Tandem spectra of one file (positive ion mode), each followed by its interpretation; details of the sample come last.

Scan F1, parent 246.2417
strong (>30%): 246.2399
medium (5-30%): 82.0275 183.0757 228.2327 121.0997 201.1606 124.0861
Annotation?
Ion formula C14H32NO2+; adduct and structure open. A better scan would help confirm this. RT = 11.5 min

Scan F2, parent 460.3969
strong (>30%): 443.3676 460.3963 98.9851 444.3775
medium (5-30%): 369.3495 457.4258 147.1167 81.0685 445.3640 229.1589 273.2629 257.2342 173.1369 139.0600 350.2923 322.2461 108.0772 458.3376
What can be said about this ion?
Ion formula probably C26H54NO5+. A better scan would help confirm this. RT = 11.8 min

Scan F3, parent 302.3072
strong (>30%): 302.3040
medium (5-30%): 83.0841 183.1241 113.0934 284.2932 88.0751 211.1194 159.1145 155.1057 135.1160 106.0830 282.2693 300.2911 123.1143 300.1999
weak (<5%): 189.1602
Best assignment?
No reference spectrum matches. No confident formula. Small ions: 88.0751 C4H10NO+. RT = 11.9 min

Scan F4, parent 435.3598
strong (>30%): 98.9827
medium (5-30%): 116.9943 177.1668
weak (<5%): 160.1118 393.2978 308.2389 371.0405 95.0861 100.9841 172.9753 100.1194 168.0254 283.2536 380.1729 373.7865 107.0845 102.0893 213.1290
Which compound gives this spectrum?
[M+H]+ of C24H51O4P; best candidate, uncertain: Tris(2-ethylhexyl)phosphate, CCCCC(CC)COP(=O)(OCC(CC)CCCC)OCC(CC)CCCC. A better scan would help confirm this. RT = 11.7 min.
Fragment ions: 98.9827 H4O4P+
Candidates for C24H51O4P [M+H]+, with the chance of each: Tris(2-ethylhexyl)phosphate, CCCCC(CC)COP(=O)(OCC(CC)CCCC)OCC(CC)CCCC 52% | bis(2-ethylhexyl) octyl phosphate, CCCCCCCCOP(=O)(OCC(CC)CCCC)OCC(CC)CCCC 3% | something else 45%

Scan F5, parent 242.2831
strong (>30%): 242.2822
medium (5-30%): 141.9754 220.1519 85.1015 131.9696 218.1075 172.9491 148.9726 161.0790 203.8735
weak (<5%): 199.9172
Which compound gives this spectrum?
Ion formula C16H36N+; adduct and structure open. A better scan would help confirm this. RT = 12.4 min

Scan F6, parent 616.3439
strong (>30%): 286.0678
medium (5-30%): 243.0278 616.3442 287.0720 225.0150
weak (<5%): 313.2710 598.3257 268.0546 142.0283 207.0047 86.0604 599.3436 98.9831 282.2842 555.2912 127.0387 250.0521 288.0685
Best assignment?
C27H55NO12P+; most likely C27H54NO12P as [M+H]+. No structure assigned. Class: Glycerophospholipids. RT = 11.5 min.
Fragment ions: 207.0047 C6H8O6P+ | 225.0150 C6H10O7P+ | 243.0278 C13H7O5+ | 286.0678 C8H17NO8P+ | 313.2710 C19H37O3+ | 616.3442 C27H55NO12P+ (precursor)

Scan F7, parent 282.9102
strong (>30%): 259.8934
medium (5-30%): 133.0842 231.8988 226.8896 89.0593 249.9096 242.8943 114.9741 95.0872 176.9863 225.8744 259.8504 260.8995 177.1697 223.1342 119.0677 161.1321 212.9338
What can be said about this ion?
Likely inorganic or metal-containing ion. RT = 12.5 min

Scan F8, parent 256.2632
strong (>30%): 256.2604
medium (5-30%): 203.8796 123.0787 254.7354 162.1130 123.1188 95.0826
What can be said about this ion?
Ion formula C16H34NO+; adduct and structure open. A better scan would help confirm this. RT = 12.1 min

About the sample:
Species: Homo sapiens
MS platform: maXis
Extract: 90% ethanol
Material: feces (swab extract)
Title: AMG 500 09202016
Keywords: Fecal, American Gut, Vegetarian, Carnivore
Accession: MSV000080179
